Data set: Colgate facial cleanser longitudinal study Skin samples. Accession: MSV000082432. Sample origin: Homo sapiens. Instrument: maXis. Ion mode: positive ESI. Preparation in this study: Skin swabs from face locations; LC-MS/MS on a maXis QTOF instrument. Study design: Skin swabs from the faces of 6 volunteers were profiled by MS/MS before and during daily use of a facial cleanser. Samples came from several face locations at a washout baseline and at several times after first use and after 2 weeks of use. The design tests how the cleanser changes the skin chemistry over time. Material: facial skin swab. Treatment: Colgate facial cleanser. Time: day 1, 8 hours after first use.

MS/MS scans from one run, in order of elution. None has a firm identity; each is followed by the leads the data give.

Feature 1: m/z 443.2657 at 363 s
363.3076	100	C20H43O5+ loss of SO3
364.3102	23
195.1183	12	C12H19S+
133.0857	11	C6H13O3+
441.2872	5
89.0557	5
319.2897	4
185.1342	4	C11H21S+
365.3142	4
180.1106	3
283.1609	3
114.1324	3
178.1126	3
95.0395	3
141.0834	3
273.1544	3
390.2335	3
175.1096	3
441.3278	3
257.2520	3
163.1441	3
196.1268	3
Annotation: Tentatively CCCCCCCCCCCCOCCOCCOCCOCCOS(=O)(=O)O or a related isomer (C20H42O8S, [M+H]+). This scan alone may not settle the call.
Possible structures for C20H42O8S [M+H]+ (probability): CCCCCCCCCCCCOCCOCCOCCOCCOS(=O)(=O)O: 64%; other: 36%

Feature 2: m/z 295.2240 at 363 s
295.2266	100	C18H31O3+ (precursor)
277.2151	81	C18H29O2+ loss of H2O
179.1428	41	C12H19O+ loss of C6H12O2
293.2104	35
95.0856	29	C7H11+
109.1059	20
121.0996	19	C9H13+ loss of C9H18O3
279.2379	17
147.1169	14	C11H15+ loss of C7H16O3
165.1233	14
125.0686	13
179.1024	12
259.1984	12
235.1683	10	C15H23O2+ loss of C3H8O
161.1285	10
219.2171	10
149.0925	10
91.0510	9
249.2249	9
151.1084	9
124.0858	9
165.0889	9	C10H13O2+ loss of C8H18O
Annotation: Best ion formula, uncertain: C18H31O3+.

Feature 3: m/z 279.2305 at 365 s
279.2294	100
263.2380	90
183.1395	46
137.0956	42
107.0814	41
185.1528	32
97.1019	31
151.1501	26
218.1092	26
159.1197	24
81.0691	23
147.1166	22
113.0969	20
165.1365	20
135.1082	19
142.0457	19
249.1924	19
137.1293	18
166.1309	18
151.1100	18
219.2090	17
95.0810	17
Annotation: The ion is C18H31O2+.

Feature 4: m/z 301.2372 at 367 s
191.1787	100	C14H23+ loss of C3H10O4
209.1878	89	C14H25O+ loss of C3H8O3
95.0840	30	C7H11+
111.1170	14	C8H15+ loss of C9H18O4
109.1004	14	C8H13+ loss of C9H20O4
283.2332	13
107.0839	13	C8H11+ loss of C9H22O4
284.2237	13
227.1918	11
149.1274	11
259.2922	10
121.0974	10
197.0084	10
126.1387	9
167.1758	9
153.1239	9
265.2120	8
158.1217	8
135.1202	8
123.1134	8
111.0847	8
112.1182	7
Annotation: Tentatively the lipid MG 14:1 (C17H32O4, [M+H]+).

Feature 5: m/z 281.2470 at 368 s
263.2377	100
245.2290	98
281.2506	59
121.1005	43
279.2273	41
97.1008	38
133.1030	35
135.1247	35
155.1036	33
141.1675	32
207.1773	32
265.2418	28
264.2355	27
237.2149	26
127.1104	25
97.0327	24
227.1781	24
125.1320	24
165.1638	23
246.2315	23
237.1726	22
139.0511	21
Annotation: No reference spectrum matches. No confident formula. By mass alone: 165.1638 C12H21+, 125.1320 C9H17+, 121.1005 C9H13+, 97.1008 C7H13+.

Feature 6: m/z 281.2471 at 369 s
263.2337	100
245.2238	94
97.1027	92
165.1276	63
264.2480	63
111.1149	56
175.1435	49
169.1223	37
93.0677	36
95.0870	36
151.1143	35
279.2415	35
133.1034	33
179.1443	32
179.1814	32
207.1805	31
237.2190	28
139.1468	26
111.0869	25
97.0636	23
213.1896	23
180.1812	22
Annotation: Tentatively the lipid FA 18:2 (C18H32O2, [M+H]+). Much of the strong signal is not assigned to this ion.

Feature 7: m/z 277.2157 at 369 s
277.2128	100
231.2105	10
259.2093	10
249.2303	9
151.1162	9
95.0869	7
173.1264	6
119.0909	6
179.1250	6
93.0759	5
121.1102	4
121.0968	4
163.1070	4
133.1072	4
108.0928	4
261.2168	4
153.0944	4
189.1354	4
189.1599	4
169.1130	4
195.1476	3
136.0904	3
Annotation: The ion is C18H29O2+.

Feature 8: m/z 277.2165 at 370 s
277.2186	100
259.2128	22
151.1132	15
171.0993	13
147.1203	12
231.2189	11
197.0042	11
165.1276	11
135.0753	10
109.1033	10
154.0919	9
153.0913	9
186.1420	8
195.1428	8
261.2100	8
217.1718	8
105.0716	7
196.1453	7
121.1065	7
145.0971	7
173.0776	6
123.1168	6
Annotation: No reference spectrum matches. No confident formula. By mass alone: 165.1276 C11H17O+, 153.0913 C9H13O2+, 123.1168 C9H15+.

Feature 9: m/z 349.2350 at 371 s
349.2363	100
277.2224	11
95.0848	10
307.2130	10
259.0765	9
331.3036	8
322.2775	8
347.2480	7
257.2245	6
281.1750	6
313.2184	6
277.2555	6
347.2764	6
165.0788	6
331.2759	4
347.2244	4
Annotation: Best ion formula, uncertain: C21H33O4+. This scan alone may not settle the call.

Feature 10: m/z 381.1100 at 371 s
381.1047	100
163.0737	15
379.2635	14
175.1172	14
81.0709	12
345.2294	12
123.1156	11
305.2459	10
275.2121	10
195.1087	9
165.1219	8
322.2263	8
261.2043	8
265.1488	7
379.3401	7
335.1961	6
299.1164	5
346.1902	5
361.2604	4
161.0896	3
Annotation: Best ion formula, uncertain: C20H22KO5+. This ion alone may not settle the call.

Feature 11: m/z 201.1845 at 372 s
201.1828	100	C12H25O2+ (precursor)
95.0847	44	C7H11+ loss of C5H14O2
165.1591	28
83.0912	17
101.0589	17	C5H9O2+ loss of C7H16
117.0875	11
164.1542	8
173.1214	7
Annotation: Best ion formula, uncertain: C12H25O2+.
Possible structures for C12H24O2 [M+H]+ (probability): cyclododecane-1,2-diol, OC1CCCCCCCCCCC1O: 11%; 2-(2-ethyl-1-hydroxybutyl)cyclohexan-1-ol, CCC(CC)C(O)C1CCCCC1O: 6%; other: 83%

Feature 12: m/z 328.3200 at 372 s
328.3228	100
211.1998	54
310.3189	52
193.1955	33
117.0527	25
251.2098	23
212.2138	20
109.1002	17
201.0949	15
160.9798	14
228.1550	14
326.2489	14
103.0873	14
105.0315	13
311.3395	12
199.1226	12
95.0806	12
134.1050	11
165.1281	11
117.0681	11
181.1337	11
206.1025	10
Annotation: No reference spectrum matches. No confident formula. By mass alone: 117.0527 C5H9O3+, 109.1002 C8H13+.

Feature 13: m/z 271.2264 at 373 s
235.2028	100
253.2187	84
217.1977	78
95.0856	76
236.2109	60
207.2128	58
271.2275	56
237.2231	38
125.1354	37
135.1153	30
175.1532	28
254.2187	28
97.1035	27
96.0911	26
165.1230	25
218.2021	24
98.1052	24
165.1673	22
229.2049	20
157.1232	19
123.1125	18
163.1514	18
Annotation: The ion is C16H31O3+.

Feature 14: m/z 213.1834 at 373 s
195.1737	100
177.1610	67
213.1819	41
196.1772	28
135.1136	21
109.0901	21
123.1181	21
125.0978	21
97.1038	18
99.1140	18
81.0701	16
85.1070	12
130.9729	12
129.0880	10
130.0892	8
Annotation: The ion is C13H25O2+. This scan alone may not settle the call.

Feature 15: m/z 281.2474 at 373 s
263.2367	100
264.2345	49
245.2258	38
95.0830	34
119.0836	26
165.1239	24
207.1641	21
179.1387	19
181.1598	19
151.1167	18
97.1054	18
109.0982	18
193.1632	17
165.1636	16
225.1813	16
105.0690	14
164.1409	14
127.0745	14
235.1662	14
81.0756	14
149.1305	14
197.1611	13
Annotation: Tentatively the lipid FA 18:2 (C18H32O2, [M+H]+).

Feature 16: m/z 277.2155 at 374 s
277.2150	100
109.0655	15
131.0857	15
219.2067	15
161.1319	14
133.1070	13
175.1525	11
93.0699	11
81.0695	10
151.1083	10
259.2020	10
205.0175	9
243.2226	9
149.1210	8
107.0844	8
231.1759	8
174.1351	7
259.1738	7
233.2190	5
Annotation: Ion C18H29O2+, likely [M+H]+ of C18H28O2; structure open.

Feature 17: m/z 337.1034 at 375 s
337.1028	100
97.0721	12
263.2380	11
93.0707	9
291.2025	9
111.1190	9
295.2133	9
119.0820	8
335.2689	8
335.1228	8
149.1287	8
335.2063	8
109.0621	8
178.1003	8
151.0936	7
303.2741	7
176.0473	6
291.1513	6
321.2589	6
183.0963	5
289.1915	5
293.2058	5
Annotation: The ion is C18H18NaO5+. This ion alone may not settle the call.

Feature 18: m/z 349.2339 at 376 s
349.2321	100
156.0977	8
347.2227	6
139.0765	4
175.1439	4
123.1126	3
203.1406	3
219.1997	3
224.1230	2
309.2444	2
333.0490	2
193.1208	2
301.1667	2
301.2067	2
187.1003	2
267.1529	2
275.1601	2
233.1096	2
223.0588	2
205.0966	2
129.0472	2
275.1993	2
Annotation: Best ion formula, uncertain: C21H33O4+. This scan alone may not settle the call.

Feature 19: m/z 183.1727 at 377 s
95.0855	100	C7H11+ loss of C5H12O
183.1727	85	C12H23O+ (precursor)
109.1005	57	C8H13+ loss of C4H10O
83.0866	36
85.1012	25	C6H13+ loss of C6H10O
110.1027	22
81.0710	15
123.1175	13
165.1268	13
97.1020	11
96.0797	10
86.1086	8
156.1788	8
165.1593	8
Annotation: Ion C12H23O+, likely [M+H-H2O]+ of C12H24O2; structure open. This scan alone may not settle the call.
Possible structures for C12H24O2 [M+H-H2O]+ (probability): Dodecanoic acid, CCCCCCCCCCCC(=O)O: 21%; other: 79%

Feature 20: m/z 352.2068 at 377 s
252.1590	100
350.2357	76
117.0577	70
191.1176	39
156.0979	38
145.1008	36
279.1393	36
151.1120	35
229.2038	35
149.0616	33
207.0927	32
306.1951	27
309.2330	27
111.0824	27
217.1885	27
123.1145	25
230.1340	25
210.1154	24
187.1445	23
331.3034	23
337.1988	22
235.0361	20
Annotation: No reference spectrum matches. No confident formula. By mass alone: 151.1120 C10H15O+, 145.1008 C11H13+.

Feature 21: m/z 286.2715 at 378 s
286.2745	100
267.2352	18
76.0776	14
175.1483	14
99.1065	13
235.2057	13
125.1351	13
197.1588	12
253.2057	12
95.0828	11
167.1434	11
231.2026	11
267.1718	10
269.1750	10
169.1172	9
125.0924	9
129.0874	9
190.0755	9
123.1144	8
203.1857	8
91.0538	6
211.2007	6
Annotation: The ion is C17H36NO2+. This scan alone may not settle the call. Much of the strong signal is not assigned to this ion.

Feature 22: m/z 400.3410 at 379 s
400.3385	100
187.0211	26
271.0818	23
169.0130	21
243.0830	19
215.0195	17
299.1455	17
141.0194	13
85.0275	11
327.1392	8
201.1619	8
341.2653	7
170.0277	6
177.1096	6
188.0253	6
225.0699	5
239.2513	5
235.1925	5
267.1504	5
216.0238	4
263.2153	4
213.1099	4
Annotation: Best ion formula, uncertain: C23H46NO4+.
